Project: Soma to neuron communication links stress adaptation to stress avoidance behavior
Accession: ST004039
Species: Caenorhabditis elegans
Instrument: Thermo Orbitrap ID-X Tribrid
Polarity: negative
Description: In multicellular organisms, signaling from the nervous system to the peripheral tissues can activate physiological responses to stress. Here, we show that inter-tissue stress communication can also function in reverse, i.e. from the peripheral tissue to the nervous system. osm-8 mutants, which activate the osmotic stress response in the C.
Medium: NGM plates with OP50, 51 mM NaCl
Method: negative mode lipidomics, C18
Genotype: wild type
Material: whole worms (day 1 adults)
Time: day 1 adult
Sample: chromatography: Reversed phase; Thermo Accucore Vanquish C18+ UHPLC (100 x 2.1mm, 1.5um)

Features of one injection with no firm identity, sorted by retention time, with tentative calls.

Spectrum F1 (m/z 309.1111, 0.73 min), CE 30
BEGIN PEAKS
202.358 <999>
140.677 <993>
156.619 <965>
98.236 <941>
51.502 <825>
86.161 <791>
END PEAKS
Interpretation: Best ion formula, uncertain: C13H22ClO6-. Another ion of the same compound would help confirm this. Much of the strong signal is not assigned to this ion. The spectrum may be mixed.

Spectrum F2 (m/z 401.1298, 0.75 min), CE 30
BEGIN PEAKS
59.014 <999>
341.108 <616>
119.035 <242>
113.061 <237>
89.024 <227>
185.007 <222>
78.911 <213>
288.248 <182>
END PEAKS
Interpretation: [M+CH3COO]- of C12H22O11; a weak lead is Trehalose, OCC1OC(OC2OC(CO)C(O)C(O)C2O)C(O)C(O)C1O or something close to it. Class: Organooxygen compounds. The spectrum may be mixed.
Candidates for C12H22O11 [M+CH3COO]-, with the chance of each: OCC(O)C1OC(OC2OC(CO)C(O)C(O)C2O)C(O)C1O: 0.14; Trehalose, OCC1OC(OC2OC(CO)C(O)C(O)C2O)C(O)C(O)C1O: 0.06; Kojibiose, O=CC(OC1OC(CO)C(O)C(O)C1O)C(O)C(O)C(O)CO: 0.03; not listed: 0.77
Annotated peaks: 59.014: C2H3O2-; 89.024: C3H5O3-; 113.061: C6H9O2-; 119.035: C4H7O4-; 341.108: C12H21O11- (loss of C2H4O2)

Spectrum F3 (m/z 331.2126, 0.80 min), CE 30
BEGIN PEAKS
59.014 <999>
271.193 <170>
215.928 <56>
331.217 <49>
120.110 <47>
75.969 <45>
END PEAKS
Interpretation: Best ion formula, uncertain: C17H31O6-. The spectrum may be mixed.
Annotated peaks: 59.014: C2H3O2-

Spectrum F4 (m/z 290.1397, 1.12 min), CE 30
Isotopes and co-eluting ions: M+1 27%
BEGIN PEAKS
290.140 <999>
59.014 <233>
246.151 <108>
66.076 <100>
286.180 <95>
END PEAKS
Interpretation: Likely formula C16H21NO4 ([M-H]-, ion C16H20NO4-).
Annotated peaks: 59.014: C2H3O2-; 246.151: C15H20NO2- (loss of CO2); 290.140: precursor

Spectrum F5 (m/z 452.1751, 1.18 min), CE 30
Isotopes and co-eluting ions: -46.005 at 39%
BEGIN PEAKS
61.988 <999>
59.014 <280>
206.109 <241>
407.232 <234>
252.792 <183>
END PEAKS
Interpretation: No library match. Ranked ion formulas (unconfirmed): C21H28FN3O5P-, score 0.85. Under C21H28FN3O5P-: assigned ions: 206.109 C11H13FN3-, 59.014 C2H3O2-.

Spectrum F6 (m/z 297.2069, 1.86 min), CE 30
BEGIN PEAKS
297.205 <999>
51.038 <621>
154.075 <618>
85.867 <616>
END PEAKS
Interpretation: Best ion formula, uncertain: C17H29O4-. This scan alone may not settle the call. The spectrum may be mixed.

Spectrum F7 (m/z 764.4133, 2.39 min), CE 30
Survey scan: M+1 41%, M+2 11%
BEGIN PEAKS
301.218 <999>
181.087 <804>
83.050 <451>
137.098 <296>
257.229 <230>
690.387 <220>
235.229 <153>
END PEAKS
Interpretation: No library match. No formula scored well.

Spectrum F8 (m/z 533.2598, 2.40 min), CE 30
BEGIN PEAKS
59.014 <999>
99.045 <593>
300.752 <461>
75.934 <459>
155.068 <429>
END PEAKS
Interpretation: Best ion formula, uncertain: C25H41O12-. The spectrum may be mixed.
Annotated peaks: 59.014: C2H3O2-; 99.045: C5H7O2-

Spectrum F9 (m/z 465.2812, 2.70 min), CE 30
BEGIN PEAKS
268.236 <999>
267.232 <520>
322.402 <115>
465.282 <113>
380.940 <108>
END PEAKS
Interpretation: Ion formula C22H43NO7P-; adduct and structure open. What was isolated is the M+1 isotope of that ion.

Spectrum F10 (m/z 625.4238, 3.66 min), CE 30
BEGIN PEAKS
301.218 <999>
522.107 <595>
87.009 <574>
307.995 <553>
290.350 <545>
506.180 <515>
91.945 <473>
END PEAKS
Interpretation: Best ion formula, uncertain: C40H58NaO4-. Another ion of the same compound would help confirm this. The spectrum may be mixed.

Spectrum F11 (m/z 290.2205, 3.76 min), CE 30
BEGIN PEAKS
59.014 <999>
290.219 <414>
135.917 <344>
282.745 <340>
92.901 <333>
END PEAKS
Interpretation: Ion formula C19H29O2-; adduct and structure open. What was isolated is the M+1 isotope of that ion.

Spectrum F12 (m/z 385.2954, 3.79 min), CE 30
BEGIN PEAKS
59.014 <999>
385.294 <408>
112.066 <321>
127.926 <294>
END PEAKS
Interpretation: Best ion formula, uncertain: C22H41O5-. The spectrum may be mixed.
Annotated peaks: 59.014: C2H3O2-; 385.294: precursor

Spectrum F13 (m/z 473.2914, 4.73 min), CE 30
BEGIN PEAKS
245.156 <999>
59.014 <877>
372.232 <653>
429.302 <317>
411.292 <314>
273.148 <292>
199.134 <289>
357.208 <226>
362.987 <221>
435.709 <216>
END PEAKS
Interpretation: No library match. No formula scored well. Mass differences fit CO2 to 429.302. The spectrum may be mixed.

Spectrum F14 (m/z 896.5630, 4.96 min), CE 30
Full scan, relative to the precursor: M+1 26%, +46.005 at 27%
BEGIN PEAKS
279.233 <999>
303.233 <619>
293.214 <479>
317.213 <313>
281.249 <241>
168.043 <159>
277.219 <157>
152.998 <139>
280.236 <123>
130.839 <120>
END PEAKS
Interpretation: Best ion formula, uncertain: C48H83NO12P-. This scan alone may not settle the call.
Annotated peaks: 168.043: C4H11NO4P-; 279.233: C18H31O2-; 281.249: C18H33O2-; 293.214: C21H27N-•; 303.233: C20H31O2-; 317.213: C20H29O3-

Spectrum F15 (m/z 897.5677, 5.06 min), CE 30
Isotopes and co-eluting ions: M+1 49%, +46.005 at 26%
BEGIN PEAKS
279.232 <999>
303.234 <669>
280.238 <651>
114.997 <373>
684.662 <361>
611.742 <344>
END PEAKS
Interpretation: Best ion formula, uncertain: C48H83NO12P-. What was isolated is the M+1 isotope of that ion.

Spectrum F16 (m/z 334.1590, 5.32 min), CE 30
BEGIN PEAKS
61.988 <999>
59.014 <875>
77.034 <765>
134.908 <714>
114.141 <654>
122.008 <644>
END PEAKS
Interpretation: Best ion formula, uncertain: C15H25O8-. What was isolated is the M+1 isotope of that ion.

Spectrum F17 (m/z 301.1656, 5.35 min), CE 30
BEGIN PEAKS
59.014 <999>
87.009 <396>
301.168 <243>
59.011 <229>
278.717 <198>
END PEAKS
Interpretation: Best ion formula, uncertain: C15H25O6-. The spectrum may be mixed.
Annotated peaks: 59.014: C2H3O2-; 87.009: C3H3O3-; 301.168: precursor

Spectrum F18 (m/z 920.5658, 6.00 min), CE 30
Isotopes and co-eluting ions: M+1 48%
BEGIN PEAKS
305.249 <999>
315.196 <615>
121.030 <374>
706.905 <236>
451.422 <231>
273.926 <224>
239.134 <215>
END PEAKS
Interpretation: Best ion formula, uncertain: C50H83NO12P-. This scan alone may not settle the call.
Annotated peaks: 121.030: C7H5O2-; 305.249: C20H33O2-; 315.196: C20H27O3-

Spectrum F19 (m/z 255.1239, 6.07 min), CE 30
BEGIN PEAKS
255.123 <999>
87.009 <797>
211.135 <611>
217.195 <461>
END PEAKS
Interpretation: Best ion formula, uncertain: C13H19O5-. The spectrum may be mixed.
Annotated peaks: 87.009: C3H3O3-; 211.135: C12H19O3- (loss of CO2); 255.123: precursor

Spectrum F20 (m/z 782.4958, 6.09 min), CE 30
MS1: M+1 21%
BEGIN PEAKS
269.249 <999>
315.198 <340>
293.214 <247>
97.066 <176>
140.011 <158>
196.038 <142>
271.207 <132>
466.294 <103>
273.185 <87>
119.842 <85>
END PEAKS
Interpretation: Likely formula C42H74NO10P ([M-H]-, ion C42H73NO10P-). Class: Glycerophospholipids.
Candidates for C42H74NO10P [M-H]-, with the chance of each: CCCCCCCCCCCCCCCCC(=O)OCC(COP(=O)(O)OCCN)OC(=O)CCCC=CCC1C=CC(=O)C1C=CC(O)CCCCC (in silico): 0.10; CCCCCCCCCCCCCCCCC(=O)OC(COC(=O)CCCC=CCC1C=CC(=O)C1C=CC(O)CCCCC)COP(=O)(O)OCCN (in silico): 0.09; not listed: 0.81
Annotated peaks: 97.066: C6H9O-; 140.011: C2H7NO4P-; 196.038: C5H11NO5P-; 269.249: C17H33O2-; 271.207: C19H27O-; 273.185: C18H25O2-; 315.198: C20H27O3-; 466.294: C22H45NO7P-

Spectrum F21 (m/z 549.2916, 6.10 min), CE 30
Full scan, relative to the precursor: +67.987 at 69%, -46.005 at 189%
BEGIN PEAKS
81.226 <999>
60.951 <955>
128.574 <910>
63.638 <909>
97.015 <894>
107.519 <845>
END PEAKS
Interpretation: Best ion formula, uncertain: C26H45O12-. Another ion of the same compound would help confirm this. Much of the strong signal is not assigned to this ion.

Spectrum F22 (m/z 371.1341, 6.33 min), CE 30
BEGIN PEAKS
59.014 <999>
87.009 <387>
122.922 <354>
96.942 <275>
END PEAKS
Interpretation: Best ion formula, uncertain: C17H23O9-. The spectrum may be mixed.
Annotated peaks: 59.014: C2H3O2-; 87.009: C3H3O3-

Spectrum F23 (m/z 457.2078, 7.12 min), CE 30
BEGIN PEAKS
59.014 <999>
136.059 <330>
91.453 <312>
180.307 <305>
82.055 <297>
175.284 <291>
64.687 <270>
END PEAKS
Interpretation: Best ion formula, uncertain: C22H33O10-. Much of the strong signal is not assigned to this ion. The spectrum may be mixed.

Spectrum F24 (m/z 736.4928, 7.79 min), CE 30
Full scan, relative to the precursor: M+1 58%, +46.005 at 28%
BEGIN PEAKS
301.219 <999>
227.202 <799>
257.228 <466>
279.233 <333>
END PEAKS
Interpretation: Ion formula C41H71NO8P-; adduct and structure open. Class: Glycerophospholipids.
Annotated peaks: 227.202: C14H27O2-; 257.228: C19H29-; 279.233: C18H31O2-

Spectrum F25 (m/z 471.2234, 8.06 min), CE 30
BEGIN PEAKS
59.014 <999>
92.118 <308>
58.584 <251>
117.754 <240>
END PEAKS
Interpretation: Best ion formula, uncertain: C23H35O10-. Another ion of the same compound would help confirm this. The spectrum may be mixed.
Annotated peaks: 59.014: C2H3O2-

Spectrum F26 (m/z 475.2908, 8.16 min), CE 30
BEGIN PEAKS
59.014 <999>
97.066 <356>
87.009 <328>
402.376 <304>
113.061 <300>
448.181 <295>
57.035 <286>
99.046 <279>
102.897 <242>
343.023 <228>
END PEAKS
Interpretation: Best ion formula, uncertain: C24H43O9-. Another ion of the same compound would help confirm this. The spectrum may be mixed.
Annotated peaks: 57.035: C3H5O-; 59.014: C2H3O2-; 87.009: C3H3O3-; 97.066: C6H9O-; 99.046: C5H7O2-; 113.061: C6H9O2-

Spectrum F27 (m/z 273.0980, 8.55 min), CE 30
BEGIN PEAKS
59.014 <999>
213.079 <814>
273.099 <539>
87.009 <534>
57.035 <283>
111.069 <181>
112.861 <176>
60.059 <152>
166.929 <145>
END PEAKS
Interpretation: Ion formula C12H17O7-; adduct and structure open. This scan alone may not settle the call. The spectrum may be mixed.
Annotated peaks: 57.035: C3H5O-; 59.014: C2H3O2-; 87.009: C3H3O3-; 273.099: precursor

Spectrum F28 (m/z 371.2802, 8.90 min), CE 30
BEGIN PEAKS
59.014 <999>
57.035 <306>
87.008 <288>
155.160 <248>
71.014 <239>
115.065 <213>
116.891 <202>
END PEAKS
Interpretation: Best ion formula, uncertain: C21H39O5-. The spectrum may be mixed.
Annotated peaks: 57.035: C3H5O-; 59.014: C2H3O2-; 71.014: C3H3O2-; 87.008: C3H3O3-

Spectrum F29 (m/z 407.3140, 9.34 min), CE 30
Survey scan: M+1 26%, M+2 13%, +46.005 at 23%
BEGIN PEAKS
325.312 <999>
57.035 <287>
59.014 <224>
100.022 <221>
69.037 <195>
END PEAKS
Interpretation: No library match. No formula scored well.

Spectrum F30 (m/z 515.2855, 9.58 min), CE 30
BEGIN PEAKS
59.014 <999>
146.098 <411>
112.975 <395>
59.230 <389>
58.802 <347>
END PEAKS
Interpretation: Best ion formula, uncertain: C26H43O10-. Much of the strong signal is not assigned to this ion. The spectrum may be mixed.

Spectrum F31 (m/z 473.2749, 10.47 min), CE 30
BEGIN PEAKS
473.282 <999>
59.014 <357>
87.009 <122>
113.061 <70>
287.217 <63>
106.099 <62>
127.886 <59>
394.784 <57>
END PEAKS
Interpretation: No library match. Ranked ion formulas (unconfirmed): C24H41O9-, score 0.60. Under C24H41O9-: peaks explained: 113.061 C6H9O2-, 87.009 C3H3O3-, 59.014 C2H3O2-. The spectrum may be mixed.

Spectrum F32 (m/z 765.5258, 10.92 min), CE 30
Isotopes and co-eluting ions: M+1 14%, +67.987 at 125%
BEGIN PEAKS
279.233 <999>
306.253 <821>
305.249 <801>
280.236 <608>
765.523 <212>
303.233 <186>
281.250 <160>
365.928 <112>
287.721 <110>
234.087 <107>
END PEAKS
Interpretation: [M-H]- of PE 38:5, C43H76NO8P. What was isolated is the M+1 isotope of that ion.

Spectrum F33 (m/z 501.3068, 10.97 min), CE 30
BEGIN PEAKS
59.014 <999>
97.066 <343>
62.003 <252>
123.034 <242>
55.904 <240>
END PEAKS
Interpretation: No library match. Ranked ion formulas (unconfirmed): C26H45O9-, score 0.53. Under C26H45O9-: assigned ions: 97.066 C6H9O-, 59.014 C2H3O2-. The spectrum may be mixed.

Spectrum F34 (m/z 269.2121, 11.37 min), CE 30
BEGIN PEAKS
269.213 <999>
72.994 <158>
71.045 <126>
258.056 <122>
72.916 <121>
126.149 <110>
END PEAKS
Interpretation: Ion formula C16H29O3-; adduct and structure open. The spectrum may be mixed.
